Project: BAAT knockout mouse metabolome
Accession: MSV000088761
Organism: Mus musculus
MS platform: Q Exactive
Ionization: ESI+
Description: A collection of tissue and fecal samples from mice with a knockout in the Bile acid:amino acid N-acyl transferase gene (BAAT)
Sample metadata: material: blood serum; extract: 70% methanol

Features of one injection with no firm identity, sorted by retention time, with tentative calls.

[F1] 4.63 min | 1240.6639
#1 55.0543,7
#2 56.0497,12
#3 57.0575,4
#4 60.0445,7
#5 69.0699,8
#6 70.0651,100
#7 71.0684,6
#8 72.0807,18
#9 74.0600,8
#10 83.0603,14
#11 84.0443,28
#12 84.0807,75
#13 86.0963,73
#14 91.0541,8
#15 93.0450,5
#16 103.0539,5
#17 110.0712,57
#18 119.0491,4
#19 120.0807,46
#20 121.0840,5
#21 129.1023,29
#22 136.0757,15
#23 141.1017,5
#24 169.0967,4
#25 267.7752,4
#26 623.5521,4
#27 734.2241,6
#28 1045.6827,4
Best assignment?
Small ions: 136.0757 C8H10NO+, 129.1023 C6H13N2O+, 120.0807 C8H10N+, 110.0712 C5H8N3+, 93.0450 C5H5N2+, 91.0541 C7H7+, 86.0963 C5H12N+, 84.0807 C5H10N+, 84.0443 C4H6NO+, 83.0603 C4H7N2+, 74.0600 C3H8NO+, 72.0807 C4H10N+, 70.0651 C4H8N+, 69.0699 C5H9+, 60.0445 C2H6NO+, 56.0497 C3H6N+, 55.0543 C4H7+. Formula: undetermined. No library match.

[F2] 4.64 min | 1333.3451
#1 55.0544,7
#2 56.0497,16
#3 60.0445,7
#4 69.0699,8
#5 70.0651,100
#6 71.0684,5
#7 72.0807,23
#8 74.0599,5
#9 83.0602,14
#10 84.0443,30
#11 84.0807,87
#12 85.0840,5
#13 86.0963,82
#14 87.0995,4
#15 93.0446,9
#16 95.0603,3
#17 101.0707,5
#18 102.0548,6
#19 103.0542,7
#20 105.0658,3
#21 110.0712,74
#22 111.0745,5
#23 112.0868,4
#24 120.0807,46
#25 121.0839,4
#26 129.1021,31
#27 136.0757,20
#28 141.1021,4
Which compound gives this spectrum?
Small ions: 136.0757 C8H10NO+, 129.1021 C6H13N2O+, 120.0807 C8H10N+, 110.0712 C5H8N3+, 103.0542 C8H7+, 102.0548 C4H8NO2+, 101.0707 C4H9N2O+, 93.0446 C5H5N2+, 86.0963 C5H12N+, 84.0807 C5H10N+, 84.0443 C4H6NO+, 83.0602 C4H7N2+, 72.0807 C4H10N+, 70.0651 C4H8N+, 69.0699 C5H9+, 60.0445 C2H6NO+, 56.0497 C3H6N+, 55.0544 C4H7+. Formula: undetermined. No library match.

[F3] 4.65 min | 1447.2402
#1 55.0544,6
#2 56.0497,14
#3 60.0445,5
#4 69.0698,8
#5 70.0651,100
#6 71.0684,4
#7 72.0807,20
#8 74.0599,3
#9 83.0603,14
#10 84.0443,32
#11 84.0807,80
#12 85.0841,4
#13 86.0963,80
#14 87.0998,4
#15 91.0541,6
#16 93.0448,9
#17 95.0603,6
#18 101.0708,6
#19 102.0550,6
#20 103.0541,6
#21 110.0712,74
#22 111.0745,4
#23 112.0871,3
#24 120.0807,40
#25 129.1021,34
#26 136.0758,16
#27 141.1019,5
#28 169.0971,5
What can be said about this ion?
Small ions: 141.1019 C7H13N2O+, 136.0758 C8H10NO+, 129.1021 C6H13N2O+, 120.0807 C8H10N+, 110.0712 C5H8N3+, 103.0541 C8H7+, 102.0550 C4H8NO2+, 101.0708 C4H9N2O+, 95.0603 C5H7N2+, 93.0448 C5H5N2+, 91.0541 C7H7+, 86.0963 C5H12N+, 84.0807 C5H10N+, 84.0443 C4H6NO+, 83.0603 C4H7N2+, 72.0807 C4H10N+, 70.0651 C4H8N+, 69.0698 C5H9+, 56.0497 C3H6N+, 55.0544 C4H7+. Formula: undetermined. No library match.

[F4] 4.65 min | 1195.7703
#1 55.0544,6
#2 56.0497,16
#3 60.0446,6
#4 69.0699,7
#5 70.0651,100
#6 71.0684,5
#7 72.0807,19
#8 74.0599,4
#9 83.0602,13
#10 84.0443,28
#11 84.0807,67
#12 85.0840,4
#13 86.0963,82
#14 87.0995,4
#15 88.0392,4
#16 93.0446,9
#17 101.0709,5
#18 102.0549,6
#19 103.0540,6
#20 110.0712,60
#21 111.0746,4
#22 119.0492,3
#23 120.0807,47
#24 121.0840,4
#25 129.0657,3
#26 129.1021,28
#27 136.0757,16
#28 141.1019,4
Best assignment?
Small ions: 136.0757 C8H10NO+, 129.1021 C6H13N2O+, 120.0807 C8H10N+, 110.0712 C5H8N3+, 103.0540 C8H7+, 102.0549 C4H8NO2+, 101.0709 C4H9N2O+, 93.0446 C5H5N2+, 86.0963 C5H12N+, 84.0807 C5H10N+, 84.0443 C4H6NO+, 83.0602 C4H7N2+, 72.0807 C4H10N+, 70.0651 C4H8N+, 69.0699 C5H9+, 60.0446 C2H6NO+, 56.0497 C3H6N+, 55.0544 C4H7+. Formula: undetermined. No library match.

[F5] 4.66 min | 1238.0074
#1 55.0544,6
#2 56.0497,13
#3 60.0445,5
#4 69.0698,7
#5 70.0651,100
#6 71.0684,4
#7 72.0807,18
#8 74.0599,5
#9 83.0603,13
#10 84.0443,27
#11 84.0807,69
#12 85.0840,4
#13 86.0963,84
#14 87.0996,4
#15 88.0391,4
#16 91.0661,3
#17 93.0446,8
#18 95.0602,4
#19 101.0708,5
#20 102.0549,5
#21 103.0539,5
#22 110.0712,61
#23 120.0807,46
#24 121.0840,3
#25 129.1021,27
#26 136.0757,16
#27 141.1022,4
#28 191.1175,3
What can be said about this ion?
Small ions: 136.0757 C8H10NO+, 129.1021 C6H13N2O+, 120.0807 C8H10N+, 110.0712 C5H8N3+, 103.0539 C8H7+, 102.0549 C4H8NO2+, 101.0708 C4H9N2O+, 93.0446 C5H5N2+, 86.0963 C5H12N+, 84.0807 C5H10N+, 84.0443 C4H6NO+, 83.0603 C4H7N2+, 72.0807 C4H10N+, 70.0651 C4H8N+, 69.0698 C5H9+, 60.0445 C2H6NO+, 56.0497 C3H6N+, 55.0544 C4H7+. Formula: undetermined. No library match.

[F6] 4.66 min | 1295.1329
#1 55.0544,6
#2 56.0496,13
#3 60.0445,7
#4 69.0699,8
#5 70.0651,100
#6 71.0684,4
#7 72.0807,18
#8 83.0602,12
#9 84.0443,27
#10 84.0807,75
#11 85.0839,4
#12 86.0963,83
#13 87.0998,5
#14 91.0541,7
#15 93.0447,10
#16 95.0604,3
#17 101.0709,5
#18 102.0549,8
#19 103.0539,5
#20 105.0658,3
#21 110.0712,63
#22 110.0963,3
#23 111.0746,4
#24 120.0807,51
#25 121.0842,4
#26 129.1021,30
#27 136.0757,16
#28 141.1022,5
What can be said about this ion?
Small ions: 141.1022 C7H13N2O+, 136.0757 C8H10NO+, 129.1021 C6H13N2O+, 120.0807 C8H10N+, 110.0712 C5H8N3+, 103.0539 C8H7+, 102.0549 C4H8NO2+, 101.0709 C4H9N2O+, 93.0447 C5H5N2+, 91.0541 C7H7+, 86.0963 C5H12N+, 84.0807 C5H10N+, 84.0443 C4H6NO+, 83.0602 C4H7N2+, 72.0807 C4H10N+, 70.0651 C4H8N+, 69.0699 C5H9+, 60.0445 C2H6NO+, 56.0496 C3H6N+, 55.0544 C4H7+. Formula: undetermined. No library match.

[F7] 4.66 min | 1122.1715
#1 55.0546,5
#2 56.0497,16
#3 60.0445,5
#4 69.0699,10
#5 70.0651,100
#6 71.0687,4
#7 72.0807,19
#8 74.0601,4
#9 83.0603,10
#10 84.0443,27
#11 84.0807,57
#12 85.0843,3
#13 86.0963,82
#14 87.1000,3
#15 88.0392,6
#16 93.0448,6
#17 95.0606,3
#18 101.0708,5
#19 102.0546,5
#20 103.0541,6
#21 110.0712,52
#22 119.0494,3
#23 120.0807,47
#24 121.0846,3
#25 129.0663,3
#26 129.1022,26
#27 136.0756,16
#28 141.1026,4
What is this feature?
Small ions: 136.0756 C8H10NO+, 129.1022 C6H13N2O+, 120.0807 C8H10N+, 110.0712 C5H8N3+, 103.0541 C8H7+, 102.0546 C4H8NO2+, 101.0708 C4H9N2O+, 93.0448 C5H5N2+, 88.0392 C3H6NO2+, 86.0963 C5H12N+, 84.0807 C5H10N+, 84.0443 C4H6NO+, 83.0603 C4H7N2+, 72.0807 C4H10N+, 70.0651 C4H8N+, 69.0699 C5H9+, 60.0445 C2H6NO+, 56.0497 C3H6N+. Formula: undetermined. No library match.

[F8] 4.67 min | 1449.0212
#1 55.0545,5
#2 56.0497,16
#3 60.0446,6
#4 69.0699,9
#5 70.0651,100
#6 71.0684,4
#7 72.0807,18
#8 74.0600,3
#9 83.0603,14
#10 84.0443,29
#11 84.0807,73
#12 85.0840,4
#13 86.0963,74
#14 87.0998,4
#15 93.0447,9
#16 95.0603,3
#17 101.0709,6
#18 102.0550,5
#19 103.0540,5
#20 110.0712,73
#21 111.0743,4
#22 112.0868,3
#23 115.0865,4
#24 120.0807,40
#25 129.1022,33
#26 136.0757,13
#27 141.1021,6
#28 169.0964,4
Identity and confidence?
Small ions: 141.1021 C7H13N2O+, 136.0757 C8H10NO+, 129.1022 C6H13N2O+, 120.0807 C8H10N+, 110.0712 C5H8N3+, 101.0709 C4H9N2O+, 93.0447 C5H5N2+, 86.0963 C5H12N+, 84.0807 C5H10N+, 84.0443 C4H6NO+, 83.0603 C4H7N2+, 72.0807 C4H10N+, 70.0651 C4H8N+, 69.0699 C5H9+, 60.0446 C2H6NO+, 56.0497 C3H6N+. Formula: undetermined. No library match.

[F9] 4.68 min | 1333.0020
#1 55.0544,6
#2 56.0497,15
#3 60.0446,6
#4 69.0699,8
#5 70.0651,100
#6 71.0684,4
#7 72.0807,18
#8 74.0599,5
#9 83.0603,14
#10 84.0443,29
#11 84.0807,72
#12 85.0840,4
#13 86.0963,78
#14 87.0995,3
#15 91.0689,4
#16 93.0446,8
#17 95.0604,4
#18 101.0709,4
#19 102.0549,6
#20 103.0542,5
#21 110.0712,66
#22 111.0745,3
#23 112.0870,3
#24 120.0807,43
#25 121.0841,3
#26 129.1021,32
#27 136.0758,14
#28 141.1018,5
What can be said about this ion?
Small ions: 136.0758 C8H10NO+, 129.1021 C6H13N2O+, 120.0807 C8H10N+, 110.0712 C5H8N3+, 103.0542 C8H7+, 102.0549 C4H8NO2+, 93.0446 C5H5N2+, 86.0963 C5H12N+, 84.0807 C5H10N+, 84.0443 C4H6NO+, 83.0603 C4H7N2+, 74.0599 C3H8NO+, 72.0807 C4H10N+, 70.0651 C4H8N+, 69.0699 C5H9+, 60.0446 C2H6NO+, 56.0497 C3H6N+, 55.0544 C4H7+. Formula: undetermined. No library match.

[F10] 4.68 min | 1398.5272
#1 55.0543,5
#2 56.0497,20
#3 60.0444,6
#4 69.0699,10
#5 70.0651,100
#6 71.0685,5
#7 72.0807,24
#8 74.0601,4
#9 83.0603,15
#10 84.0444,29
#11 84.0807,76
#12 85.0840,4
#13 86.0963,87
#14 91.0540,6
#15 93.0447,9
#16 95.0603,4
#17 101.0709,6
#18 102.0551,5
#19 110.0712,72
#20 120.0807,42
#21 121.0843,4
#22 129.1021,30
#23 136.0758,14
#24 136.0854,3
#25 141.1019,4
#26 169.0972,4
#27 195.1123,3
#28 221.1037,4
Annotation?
Small ions: 136.0758 C8H10NO+, 129.1021 C6H13N2O+, 120.0807 C8H10N+, 110.0712 C5H8N3+, 101.0709 C4H9N2O+, 93.0447 C5H5N2+, 91.0540 C7H7+, 86.0963 C5H12N+, 84.0807 C5H10N+, 84.0444 C4H6NO+, 83.0603 C4H7N2+, 72.0807 C4H10N+, 70.0651 C4H8N+, 69.0699 C5H9+, 60.0444 C2H6NO+, 56.0497 C3H6N+. Formula: undetermined. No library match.

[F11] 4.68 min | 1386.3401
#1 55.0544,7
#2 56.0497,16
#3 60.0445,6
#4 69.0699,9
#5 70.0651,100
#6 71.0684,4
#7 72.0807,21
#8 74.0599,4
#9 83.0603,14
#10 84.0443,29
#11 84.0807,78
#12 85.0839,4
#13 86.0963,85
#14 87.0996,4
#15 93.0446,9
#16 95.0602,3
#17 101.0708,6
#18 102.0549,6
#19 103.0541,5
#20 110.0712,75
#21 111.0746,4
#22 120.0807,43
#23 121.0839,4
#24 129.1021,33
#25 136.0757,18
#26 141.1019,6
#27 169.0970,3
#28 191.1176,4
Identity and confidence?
Small ions: 141.1019 C7H13N2O+, 136.0757 C8H10NO+, 129.1021 C6H13N2O+, 120.0807 C8H10N+, 110.0712 C5H8N3+, 103.0541 C8H7+, 102.0549 C4H8NO2+, 101.0708 C4H9N2O+, 93.0446 C5H5N2+, 86.0963 C5H12N+, 84.0807 C5H10N+, 84.0443 C4H6NO+, 83.0603 C4H7N2+, 72.0807 C4H10N+, 70.0651 C4H8N+, 69.0699 C5H9+, 60.0445 C2H6NO+, 56.0497 C3H6N+, 55.0544 C4H7+. Formula: undetermined. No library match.

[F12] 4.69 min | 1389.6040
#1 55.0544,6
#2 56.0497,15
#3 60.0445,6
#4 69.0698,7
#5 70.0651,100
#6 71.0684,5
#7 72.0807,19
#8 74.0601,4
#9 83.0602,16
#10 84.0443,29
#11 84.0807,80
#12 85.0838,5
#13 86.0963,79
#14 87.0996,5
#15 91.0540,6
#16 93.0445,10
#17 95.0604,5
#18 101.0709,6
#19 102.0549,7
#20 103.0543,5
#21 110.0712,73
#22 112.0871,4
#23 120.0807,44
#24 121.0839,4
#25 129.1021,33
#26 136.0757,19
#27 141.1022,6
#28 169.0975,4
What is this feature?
Small ions: 141.1022 C7H13N2O+, 136.0757 C8H10NO+, 129.1021 C6H13N2O+, 120.0807 C8H10N+, 110.0712 C5H8N3+, 102.0549 C4H8NO2+, 101.0709 C4H9N2O+, 95.0604 C5H7N2+, 93.0445 C5H5N2+, 91.0540 C7H7+, 86.0963 C5H12N+, 84.0807 C5H10N+, 84.0443 C4H6NO+, 83.0602 C4H7N2+, 72.0807 C4H10N+, 70.0651 C4H8N+, 69.0698 C5H9+, 60.0445 C2H6NO+, 56.0497 C3H6N+, 55.0544 C4H7+. Formula: undetermined. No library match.

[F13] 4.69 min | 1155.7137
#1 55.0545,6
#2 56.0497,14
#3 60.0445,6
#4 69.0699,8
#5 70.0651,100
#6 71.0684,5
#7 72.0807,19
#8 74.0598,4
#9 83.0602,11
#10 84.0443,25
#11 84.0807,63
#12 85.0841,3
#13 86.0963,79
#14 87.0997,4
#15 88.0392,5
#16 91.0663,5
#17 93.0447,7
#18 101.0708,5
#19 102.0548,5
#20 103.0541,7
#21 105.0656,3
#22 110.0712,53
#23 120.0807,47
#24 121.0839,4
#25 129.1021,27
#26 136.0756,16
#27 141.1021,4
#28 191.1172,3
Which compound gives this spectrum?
Small ions: 136.0756 C8H10NO+, 129.1021 C6H13N2O+, 120.0807 C8H10N+, 110.0712 C5H8N3+, 103.0541 C8H7+, 102.0548 C4H8NO2+, 93.0447 C5H5N2+, 86.0963 C5H12N+, 84.0807 C5H10N+, 84.0443 C4H6NO+, 83.0602 C4H7N2+, 72.0807 C4H10N+, 70.0651 C4H8N+, 69.0699 C5H9+, 60.0445 C2H6NO+, 56.0497 C3H6N+, 55.0545 C4H7+. Formula: undetermined. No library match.

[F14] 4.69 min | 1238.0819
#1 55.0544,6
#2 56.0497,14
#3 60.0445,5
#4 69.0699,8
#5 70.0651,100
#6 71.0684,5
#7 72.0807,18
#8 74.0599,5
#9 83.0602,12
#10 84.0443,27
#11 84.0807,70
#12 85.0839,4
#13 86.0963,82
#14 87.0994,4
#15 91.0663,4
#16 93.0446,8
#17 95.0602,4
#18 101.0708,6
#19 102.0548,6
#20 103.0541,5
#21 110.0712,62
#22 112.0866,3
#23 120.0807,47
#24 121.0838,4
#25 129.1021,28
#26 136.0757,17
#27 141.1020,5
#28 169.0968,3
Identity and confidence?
Small ions: 136.0757 C8H10NO+, 129.1021 C6H13N2O+, 120.0807 C8H10N+, 110.0712 C5H8N3+, 103.0541 C8H7+, 102.0548 C4H8NO2+, 101.0708 C4H9N2O+, 93.0446 C5H5N2+, 86.0963 C5H12N+, 84.0807 C5H10N+, 84.0443 C4H6NO+, 83.0602 C4H7N2+, 72.0807 C4H10N+, 70.0651 C4H8N+, 69.0699 C5H9+, 60.0445 C2H6NO+, 56.0497 C3H6N+, 55.0544 C4H7+. Formula: undetermined. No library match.

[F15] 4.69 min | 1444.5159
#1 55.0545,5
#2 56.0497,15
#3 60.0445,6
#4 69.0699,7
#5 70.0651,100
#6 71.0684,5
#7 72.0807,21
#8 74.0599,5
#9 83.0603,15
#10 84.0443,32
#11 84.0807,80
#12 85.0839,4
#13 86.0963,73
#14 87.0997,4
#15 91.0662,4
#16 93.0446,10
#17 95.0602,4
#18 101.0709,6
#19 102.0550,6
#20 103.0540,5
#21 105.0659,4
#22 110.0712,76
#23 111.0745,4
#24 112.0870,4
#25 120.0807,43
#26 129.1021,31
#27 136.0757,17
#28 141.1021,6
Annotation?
Small ions: 141.1021 C7H13N2O+, 136.0757 C8H10NO+, 129.1021 C6H13N2O+, 120.0807 C8H10N+, 110.0712 C5H8N3+, 103.0540 C8H7+, 102.0550 C4H8NO2+, 101.0709 C4H9N2O+, 93.0446 C5H5N2+, 86.0963 C5H12N+, 84.0807 C5H10N+, 84.0443 C4H6NO+, 83.0603 C4H7N2+, 72.0807 C4H10N+, 70.0651 C4H8N+, 69.0699 C5H9+, 60.0445 C2H6NO+, 56.0497 C3H6N+. Formula: undetermined. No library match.

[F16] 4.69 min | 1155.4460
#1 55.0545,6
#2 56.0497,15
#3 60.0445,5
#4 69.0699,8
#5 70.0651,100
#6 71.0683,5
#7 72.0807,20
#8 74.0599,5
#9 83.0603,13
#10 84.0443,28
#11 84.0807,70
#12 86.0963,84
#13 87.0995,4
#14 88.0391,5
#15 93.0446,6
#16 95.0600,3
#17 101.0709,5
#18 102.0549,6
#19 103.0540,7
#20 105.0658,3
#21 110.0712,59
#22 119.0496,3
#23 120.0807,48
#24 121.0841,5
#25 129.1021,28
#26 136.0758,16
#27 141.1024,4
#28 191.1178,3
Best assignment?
Small ions: 136.0758 C8H10NO+, 129.1021 C6H13N2O+, 120.0807 C8H10N+, 110.0712 C5H8N3+, 103.0540 C8H7+, 102.0549 C4H8NO2+, 93.0446 C5H5N2+, 86.0963 C5H12N+, 84.0807 C5H10N+, 84.0443 C4H6NO+, 83.0603 C4H7N2+, 74.0599 C3H8NO+, 72.0807 C4H10N+, 70.0651 C4H8N+, 69.0699 C5H9+, 60.0445 C2H6NO+, 56.0497 C3H6N+, 55.0545 C4H7+. Formula: undetermined. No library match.

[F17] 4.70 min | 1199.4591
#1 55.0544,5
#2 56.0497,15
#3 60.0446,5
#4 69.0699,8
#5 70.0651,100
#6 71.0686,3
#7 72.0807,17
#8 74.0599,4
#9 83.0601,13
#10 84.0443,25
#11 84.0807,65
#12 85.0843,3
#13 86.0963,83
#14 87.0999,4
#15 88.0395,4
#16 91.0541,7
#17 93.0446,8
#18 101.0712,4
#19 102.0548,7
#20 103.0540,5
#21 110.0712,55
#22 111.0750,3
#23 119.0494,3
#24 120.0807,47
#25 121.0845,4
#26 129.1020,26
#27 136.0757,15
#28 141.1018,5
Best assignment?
Small ions: 136.0757 C8H10NO+, 129.1020 C6H13N2O+, 120.0807 C8H10N+, 110.0712 C5H8N3+, 103.0540 C8H7+, 102.0548 C4H8NO2+, 93.0446 C5H5N2+, 91.0541 C7H7+, 86.0963 C5H12N+, 84.0807 C5H10N+, 84.0443 C4H6NO+, 83.0601 C4H7N2+, 72.0807 C4H10N+, 70.0651 C4H8N+, 69.0699 C5H9+, 56.0497 C3H6N+. Formula: undetermined. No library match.

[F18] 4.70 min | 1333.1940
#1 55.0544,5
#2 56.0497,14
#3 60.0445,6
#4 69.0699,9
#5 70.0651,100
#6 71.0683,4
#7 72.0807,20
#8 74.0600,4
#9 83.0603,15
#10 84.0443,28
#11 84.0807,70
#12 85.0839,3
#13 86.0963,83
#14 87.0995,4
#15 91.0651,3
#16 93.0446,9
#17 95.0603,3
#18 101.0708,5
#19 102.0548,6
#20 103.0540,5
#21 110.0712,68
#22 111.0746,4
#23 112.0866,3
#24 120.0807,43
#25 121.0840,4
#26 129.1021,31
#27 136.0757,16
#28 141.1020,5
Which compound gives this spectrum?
Small ions: 136.0757 C8H10NO+, 129.1021 C6H13N2O+, 120.0807 C8H10N+, 110.0712 C5H8N3+, 103.0540 C8H7+, 102.0548 C4H8NO2+, 101.0708 C4H9N2O+, 93.0446 C5H5N2+, 86.0963 C5H12N+, 84.0807 C5H10N+, 84.0443 C4H6NO+, 83.0603 C4H7N2+, 72.0807 C4H10N+, 70.0651 C4H8N+, 69.0699 C5H9+, 60.0445 C2H6NO+, 56.0497 C3H6N+. Formula: undetermined. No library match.

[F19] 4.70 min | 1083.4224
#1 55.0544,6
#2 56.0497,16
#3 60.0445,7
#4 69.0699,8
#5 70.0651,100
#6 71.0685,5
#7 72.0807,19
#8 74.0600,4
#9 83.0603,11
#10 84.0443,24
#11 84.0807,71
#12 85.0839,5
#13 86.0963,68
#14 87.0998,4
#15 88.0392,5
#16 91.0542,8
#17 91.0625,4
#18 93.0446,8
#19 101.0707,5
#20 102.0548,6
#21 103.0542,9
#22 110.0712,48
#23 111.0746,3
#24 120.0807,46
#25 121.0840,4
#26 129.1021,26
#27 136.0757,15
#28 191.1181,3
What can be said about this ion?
Small ions: 136.0757 C8H10NO+, 129.1021 C6H13N2O+, 120.0807 C8H10N+, 110.0712 C5H8N3+, 103.0542 C8H7+, 102.0548 C4H8NO2+, 93.0446 C5H5N2+, 91.0542 C7H7+, 88.0392 C3H6NO2+, 86.0963 C5H12N+, 84.0807 C5H10N+, 84.0443 C4H6NO+, 83.0603 C4H7N2+, 72.0807 C4H10N+, 70.0651 C4H8N+, 69.0699 C5H9+, 60.0445 C2H6NO+, 56.0497 C3H6N+, 55.0544 C4H7+. Formula: undetermined. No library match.
